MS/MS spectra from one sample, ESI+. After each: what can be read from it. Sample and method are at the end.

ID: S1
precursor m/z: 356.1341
126.0560:18 C6H8NO2+
133.0594:15
138.0551:100 C7H8NO2+
144.0643:34 C6H10NO3+
178.0730:15
199.1786:14
201.0651:12
214.0475:16
243.0766:17
246.1430:13
//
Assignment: Ion formula probably C16H22NO8+. Retention 0.9 min.
Candidates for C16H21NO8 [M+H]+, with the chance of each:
COc1cc(C=O)ccc1OC1OC(CO)C(O)C(O)C1NC(C)=O (22%)
COC(=O)c1ccccc1OC1OC(CO)C(O)C(O)C1NC(C)=O (14%)
COC(=O)c1ccc(OC2OC(CO)C(O)C(O)C2NC(C)=O)cc1 (6%)
COC(=O)c1cccc(OC2OC(CO)C(O)C(O)C2NC(C)=O)c1 (3%)
not listed (55%)

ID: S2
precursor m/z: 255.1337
120.0810:21 C8H10N+
133.0884:20
134.0962:86 C9H12N+
135.0980:14
146.0958:36 C10H12N+
148.1121:100 C10H14N+
149.1152:19
158.0947:18 C11H12N+
175.1227:32 C11H15N2+
192.1019:22 C11H14NO2+
//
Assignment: Ion C12H19N2O4+, likely [M+H]+ of C12H18N2O4; structure open. Retention 0.9 min.

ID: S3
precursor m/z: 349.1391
120.0794:33 C8H10N+
136.0757:22 C8H10NO+
144.0644:18 C6H10NO3+
146.0604:33 C9H8NO+
162.0512:19
171.0785:20 C12H11O+
188.0700:29 C11H10NO2+
271.1071:21 C15H15N2O3+
331.1283:100 C17H19N2O5+
349.1385:38 C17H21N2O6+ (precursor)
//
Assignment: Ion formula probably C17H21N2O6+. This ion alone may not settle the call. Retention 1.0 min.

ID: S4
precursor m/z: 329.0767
120.0428:6 C7H6NO+
148.0388:30 C8H6NO2+
149.0401:5
166.0498:17 C8H8NO3+
249.0656:19 C15H9N2O2+
265.0598:19 C15H9N2O3+
293.0555:100 C16H9N2O4+
294.0593:18
311.0658:39 C16H11N2O5+
312.0674:9
//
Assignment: Ion C16H13N2O6+, likely [M+H]+ of C16H12N2O6; structure open. Retention 1.0 min.
Candidates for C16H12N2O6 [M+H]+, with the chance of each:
O=C(O)c1cccc(N=CC=Nc2cccc(C(=O)O)c2O)c1O (23%)
2-[[2-(2-carboxyanilino)-2-oxoacetyl]amino]benzoic acid, O=C(Nc1ccccc1C(=O)O)C(=O)Nc1ccccc1C(=O)O (4%)
O=C(O)c1ccc(N=CC=Nc2ccc(C(=O)O)c(O)c2)cc1O (4%)
not listed (69%)

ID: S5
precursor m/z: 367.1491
120.0812:35 C8H10N+
130.0652:24 C9H8N+
144.0802:43 C10H10N+
146.0601:86 C9H8NO+
156.0801:27 C11H10N+
172.0579:25
184.0752:23 C12H10NO+
188.0701:100 C11H10NO2+
229.0968:31 C13H13N2O2+
258.1089:24
//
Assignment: Tentatively 1-beta-D-Glucopyranosyl-L-tryptophan, NC(Cc1cn(C2OC(CO)C(O)C(O)C2O)c2ccccc12)C(=O)O (C17H22N2O7, [M+H]+). Retention 1.0 min.
Candidates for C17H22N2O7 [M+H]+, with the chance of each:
1-beta-D-Glucopyranosyl-L-tryptophan, NC(Cc1cn(C2OC(CO)C(O)C(O)C2O)c2ccccc12)C(=O)O (51%)
not listed (49%)

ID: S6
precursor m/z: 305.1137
118.0638:19 C8H8N+
130.0640:9 C9H8N+
134.0603:51 C8H8NO+
135.0622:11
146.0594:69 C9H8NO+
152.0704:47 C8H10NO2+
159.0914:13 C10H11N2+
188.0696:100 C11H10NO2+
189.0728:15
205.0960:10 C11H13N2O2+
//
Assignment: Tentatively 2-(3-carboxypropanoylamino)-3-indol-3-ylpropanoic acid, O=C(O)CCC(=O)NC(Cc1c[nH]c2ccccc12)C(=O)O (C15H16N2O5, [M+H]+). Retention 1.1 min.
Candidates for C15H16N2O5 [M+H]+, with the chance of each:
2-(3-carboxypropanoylamino)-3-indol-3-ylpropanoic acid, O=C(O)CCC(=O)NC(Cc1c[nH]c2ccccc12)C(=O)O (55%)
CC(=O)OCC(=O)NC(Cc1c[nH]c2ccccc12)C(=O)O (5%)
not listed (40%)

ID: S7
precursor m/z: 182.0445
92.0592:14
97.9703:37
108.0442:84 C6H6NO+
109.0501:14
124.0502:64
125.0535:12
136.0386:57 C7H6NO2+
138.0549:13 C7H8NO2+
164.0344:100 C8H6NO3+
165.0346:14
//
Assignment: Ion C8H8NO4+, likely [M+H]+ of C8H7NO4; structure open. Retention 1.2 min.

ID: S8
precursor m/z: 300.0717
110.0701:8
120.0443:21 C7H6NO+
135.0318:9
136.0612:36 C4H10NO4+
137.0635:7
148.0390:100 C8H6NO2+
149.0417:13
164.0346:7 C8H6NO3+
166.0496:35 C8H8NO3+
236.0548:8 C11H10NO5+
//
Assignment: Ion C12H14NO8+, likely [M+H]+ of C12H13NO8; structure open. Retention 1.2 min.

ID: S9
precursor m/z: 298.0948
120.0452:19 C7H6NO+
136.0616:47
137.0608:6
148.0387:100 C8H6NO2+
149.0425:8
153.0423:8
164.0339:6 C8H6NO3+
164.0909:6
166.0496:60 C8H8NO3+
190.0477:6 C10H8NO3+
//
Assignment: Ion formula probably C13H16NO7+. A better scan would help confirm this. Retention 1.2 min.

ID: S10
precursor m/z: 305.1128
119.0470:7
124.0751:14 C7H10NO+
134.0599:77 C8H8NO+
135.0638:8
146.0594:9 C9H8NO+
152.0703:100 C8H10NO2+
153.0734:19
188.0697:27 C11H10NO2+
285.0828:8
287.1023:7 C15H15N2O4+
//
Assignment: Ion formula probably C15H17N2O5+. Retention 1.3 min.

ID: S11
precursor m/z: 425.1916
127.0425:26
136.0776:26
164.1062:24 C10H14NO+
208.0585:31 C10H10NO4+
214.1060:53 C10H16NO4+
230.1322:30
244.1171:38 C11H18NO5+
313.0885:25 C14H17O8+
389.1664:100 C20H25N2O6+
390.1780:25
//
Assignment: Ion C20H29N2O8+, likely [M+H]+ of C20H28N2O8; structure open. Class: Carboxylic acids and derivatives. A better scan would help confirm this. Retention 1.3 min.
Candidates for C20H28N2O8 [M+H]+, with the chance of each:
O=C(O)C(Cc1ccccc1)NC(=O)C1CCCN1CC(=O)C(O)C(O)C(O)CO (in silico) (14%)
O=C(O)C(Cc1ccccc1)NC(=O)C1CCCN1CC1(O)OC(CO)C(O)C1O (in silico) (5%)
not listed (81%)

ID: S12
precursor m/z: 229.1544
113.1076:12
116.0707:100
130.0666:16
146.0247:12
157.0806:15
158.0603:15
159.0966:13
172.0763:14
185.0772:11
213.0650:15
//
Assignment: Ion formula probably C11H21N2O3+. A better scan would help confirm this. Retention 1.4 min.

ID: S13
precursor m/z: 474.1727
132.0417:9
166.0508:7 C8H8NO3+
187.1050:6
259.1194:7 C13H15N4O2+
284.1141:16
302.1252:12
327.1183:94
328.1226:10
345.1300:100 C15H17N6O4+
346.1338:21
//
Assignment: Likely Folinic acid, Nc1nc(=O)c2c([nH]1)NCC(CNc1ccc(C(=O)NC(CCC(=O)O)C(=O)O)cc1)N2C=O (C20H23N7O7, [M+H]+). Class: Carboxylic acids and derivatives. Retention 1.4 min.
Candidates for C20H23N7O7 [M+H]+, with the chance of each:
Folinic acid, Nc1nc(=O)c2c([nH]1)NCC(CNc1ccc(C(=O)NC(CCC(=O)O)C(=O)O)cc1)N2C=O (71%)
CN1C(=O)c2nc(N)nc(=O)n2CC1CNc1ccc(C(=O)NC(CCC(=O)O)C(=O)O)cc1 (5%)
10-Formyltetrahydrofolate, Nc1nc2c(c(=O)[nH]1)NC(CN(C=O)c1ccc(C(=O)NC(CCC(=O)O)C(=O)O)cc1)CN2 (3%)
not listed (21%)

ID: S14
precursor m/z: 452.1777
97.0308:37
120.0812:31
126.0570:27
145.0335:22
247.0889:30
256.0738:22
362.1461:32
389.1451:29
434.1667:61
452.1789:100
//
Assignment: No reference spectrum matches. Candidate ion formulas, none certain: C25H24F2N3O3+ (score 0.22, explains 91%). Mass differences fit H2O to 434.1667. Fragments with one fitting formula: 120.0812 C8H10N+. Commonly read as 120.0812 (phenylalanine immonium), though other structures fit. Retention 1.5 min.

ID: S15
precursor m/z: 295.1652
100.0759:53 C5H10NO+
120.0805:34 C8H10N+
136.0755:100 C8H10NO+
137.0761:28
164.0339:60 C8H6NO3+
178.0486:51 C9H8NO3+
186.0948:25
196.0598:25 C9H10NO4+
213.9942:28
252.0864:45
//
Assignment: Ion formula probably C15H23N2O4+. Retention 1.6 min.

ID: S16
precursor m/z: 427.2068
120.0796:65 C8H10N+
178.0493:26 C9H8NO3+
196.0608:37 C9H10NO4+
196.0949:27 C10H14NO3+
198.0921:40 C13H12NO+
230.1181:46 C14H16NO2+
246.1107:42 C14H16NO3+
264.1207:50 C14H18NO4+
343.1644:100 C19H23N2O4+
391.1850:32 C20H27N2O6+
//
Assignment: Ion C20H31N2O8+, likely [M+H]+ of C20H30N2O8; structure open. Class: Carboxylic acids and derivatives. A better scan would help confirm this. Retention 1.6 min.
Candidates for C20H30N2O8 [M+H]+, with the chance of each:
CC(C)C(NC(=O)C(Cc1ccccc1)NCC(=O)C(O)C(O)C(O)CO)C(=O)O (in silico) (12%)
not listed (88%)

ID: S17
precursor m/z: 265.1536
103.0534:20 C8H7+
120.0804:100 C8H10N+
121.0825:6
135.0320:7
146.0245:9
164.0333:8 C8H6NO3+
172.0389:10
178.0462:10
249.0867:6
250.0708:6
//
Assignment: Ion C14H21N2O3+, likely [M+H]+ of C14H20N2O3; structure open. Class: Carboxylic acids and derivatives. Retention 1.6 min.

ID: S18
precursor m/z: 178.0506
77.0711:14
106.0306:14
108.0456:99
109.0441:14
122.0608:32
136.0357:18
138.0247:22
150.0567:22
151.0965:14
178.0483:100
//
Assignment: Ion formula probably C9H8NO3+. A better scan would help confirm this. Retention 1.7 min.

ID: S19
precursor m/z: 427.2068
120.0804:43 C8H10N+
196.0594:25 C9H10NO4+
198.0914:47 C13H12NO+
208.0617:20
246.1096:22
264.1231:87 C14H18NO4+
265.1537:18 C14H21N2O3+
343.1642:100 C19H23N2O4+
373.1738:24 C20H25N2O5+
391.1832:47 C20H27N2O6+
//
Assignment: Ion formula probably C20H31N2O8+. Retention 1.7 min.

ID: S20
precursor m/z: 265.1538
96.0423:6
103.0545:30 C8H7+
120.0809:100 C8H10N+
121.0810:16
136.0423:9
147.0630:5
166.0490:8 C8H8NO3+
178.0535:9
221.1314:9
245.0910:8
//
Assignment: Ion C14H21N2O3+, likely [M+H]+ of C14H20N2O3; structure open. Retention 1.7 min.

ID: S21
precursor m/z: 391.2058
108.0443:3
110.0596:2
136.0393:31 C7H6NO2+
137.0419:3
152.0700:5 C8H10NO2+
178.0500:100 C9H8NO3+
179.0526:9
196.0604:91 C9H10NO4+
197.0632:8
230.1385:4 C11H20NO4+
//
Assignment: Ion C17H31N2O8+, likely [M+H]+ of C17H30N2O8; structure open. Class: Carboxylic acids and derivatives. A better scan would help confirm this. Retention 1.7 min.
Candidates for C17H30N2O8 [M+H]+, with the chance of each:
CC(C)CC(NCC(=O)C(O)C(O)C(O)CO)C(=O)N1CCCC1C(=O)O (in silico) (14%)
not listed (86%)

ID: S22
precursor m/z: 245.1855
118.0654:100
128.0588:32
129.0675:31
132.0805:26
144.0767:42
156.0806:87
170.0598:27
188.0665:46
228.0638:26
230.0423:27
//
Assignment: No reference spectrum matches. No formula scored well. Retention 1.8 min.

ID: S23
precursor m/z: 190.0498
89.0580:7
108.0459:7
115.0535:11 C9H7+
116.0497:34 C8H6N+
118.0664:8
144.0435:100 C9H6NO+
145.0440:8
162.0534:100 C9H8NO2+
163.0565:7
178.0475:8
//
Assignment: Composition C10H8NO3+; not identified further. A better scan would help confirm this. Retention 1.8 min.
Candidates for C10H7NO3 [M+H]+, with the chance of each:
Kynurenic acid, O=C(O)c1cc(=O)c2ccccc2[nH]1 (25%)
1-oxo-1,2-dihydroisoquinoline-3-carboxylic acid, O=C(O)c1cc2ccccc2c(O)n1 (4%)
not listed (71%)

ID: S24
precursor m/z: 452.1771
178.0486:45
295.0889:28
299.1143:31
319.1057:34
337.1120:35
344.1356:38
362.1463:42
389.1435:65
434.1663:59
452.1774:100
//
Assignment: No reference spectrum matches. No formula scored well. Mass differences fit H2O to 434.1663. Retention 1.8 min.

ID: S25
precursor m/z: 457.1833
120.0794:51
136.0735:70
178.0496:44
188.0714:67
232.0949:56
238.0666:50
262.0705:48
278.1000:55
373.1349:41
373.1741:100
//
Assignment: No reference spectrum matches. No formula scored well. Retention 1.8 min.

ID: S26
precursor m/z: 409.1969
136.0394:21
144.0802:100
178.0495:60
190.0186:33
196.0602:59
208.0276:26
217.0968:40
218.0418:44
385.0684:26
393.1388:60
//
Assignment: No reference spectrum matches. No formula scored well. Fragments with one fitting formula: 144.0802 C10H10N+. Retention 1.8 min.

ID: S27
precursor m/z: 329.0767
148.0390:16 C8H6NO2+
187.1433:21
205.9875:17
223.9981:23
249.0661:13 C15H9N2O2+
265.0591:38 C15H9N2O3+
267.9893:18
293.0547:100 C16H9N2O4+
294.0580:25
311.0668:44 C16H11N2O5+
//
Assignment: Ion formula probably C16H13N2O6+. Retention 1.9 min.

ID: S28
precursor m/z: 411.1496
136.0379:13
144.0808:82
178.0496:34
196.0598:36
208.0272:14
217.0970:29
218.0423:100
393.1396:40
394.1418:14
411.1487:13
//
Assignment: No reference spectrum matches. Candidate ion formulas, none certain: C20H25ClFN2O4+ (score 0.72, explains 92%); C17H23N4O8+ (score 0.19, explains 89%); C21H23N4O3S+ (score 0.09, explains 97%). If right, neutral C20H24ClFN2O4, [M+H]+. If C20H25ClFN2O4+: main product ions: 393.1396 C20H23ClFN2O3+, 218.0423 C11H8NO4+, 196.0598 C9H10NO4+, 136.0379 C7H6NO2+. Mass differences fit H2O to 393.1396. Retention 1.9 min.

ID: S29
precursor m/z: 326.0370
148.0389:39 C8H6NO2+
166.0491:26 C8H8NO3+
178.0511:30
233.0361:31
246.0434:26 C10H8N5OS+
265.0603:35
279.9926:56 C9H6N5O2S2+
293.0560:100
308.0234:24 C11H10N5O2S2+
311.0632:31
//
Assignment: Tentatively Urothion, CSc1c(C(O)CO)sc2nc3nc(N)[nH]c(=O)c3nc12 (C11H11N5O3S2, [M+H]+). A better scan would help confirm this. Retention 1.9 min.
Candidates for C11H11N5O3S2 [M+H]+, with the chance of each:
Urothion, CSc1c(C(O)CO)sc2nc3nc(N)[nH]c(=O)c3nc12 (53%)
not listed (47%)

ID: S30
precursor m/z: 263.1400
103.0548:29 C8H7+
120.0797:71 C8H10N+
131.0494:27 C9H7O+
132.0801:50 C9H10N+
142.0655:26 C10H8N+
144.0783:36
146.0592:39 C9H8NO+
170.0588:100 C11H8NO+
188.0707:85 C11H10NO2+
244.0618:39
//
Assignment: Ion formula probably C14H19N2O3+. Retention 2.0 min.

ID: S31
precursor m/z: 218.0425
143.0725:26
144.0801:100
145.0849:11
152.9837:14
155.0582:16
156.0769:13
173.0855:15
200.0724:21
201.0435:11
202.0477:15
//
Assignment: Composition C9H9NNaO4+; not identified further. This ion alone may not settle the call. Much of the strong signal is not assigned to this ion. Retention 2.1 min.

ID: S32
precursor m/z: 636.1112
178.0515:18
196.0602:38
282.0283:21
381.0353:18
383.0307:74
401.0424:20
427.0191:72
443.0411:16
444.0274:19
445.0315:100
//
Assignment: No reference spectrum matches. Candidate ion formulas, none certain: C20H30NO20S+ (score 0.09, explains 100%). Retention 2.1 min.

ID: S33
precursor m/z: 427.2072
120.0800:17 C8H10N+
150.0911:33 C9H12NO+
158.0955:100 C11H12N+
188.0696:33 C11H10NO2+
214.0859:52 C13H12NO2+
216.1225:30 C10H18NO4+
230.0423:60 C12H8NO4+
231.1118:81 C13H15N2O2+
343.1647:43 C19H23N2O4+
391.1833:22 C20H27N2O6+
//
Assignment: Ion C20H31N2O8+, likely [M+H]+ of C20H30N2O8; structure open. A better scan would help confirm this. Retention 2.2 min.

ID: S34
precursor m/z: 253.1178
108.0452:34 C6H6NO+
134.0211:23
136.0402:64 C7H6NO2+
162.0544:18 C9H8NO2+
176.0365:23
178.0485:78 C9H8NO3+
190.0485:29 C10H8NO3+
196.0619:37
218.0439:100
219.0458:23
//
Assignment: Ion formula probably C12H17N2O4+. Retention 2.2 min.

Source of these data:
Organisms in the study include: Homo sapiens, Rattus norvegicus
Acquired on: maXis
Preparation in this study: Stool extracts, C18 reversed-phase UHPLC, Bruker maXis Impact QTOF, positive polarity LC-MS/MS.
Material: stool
Method: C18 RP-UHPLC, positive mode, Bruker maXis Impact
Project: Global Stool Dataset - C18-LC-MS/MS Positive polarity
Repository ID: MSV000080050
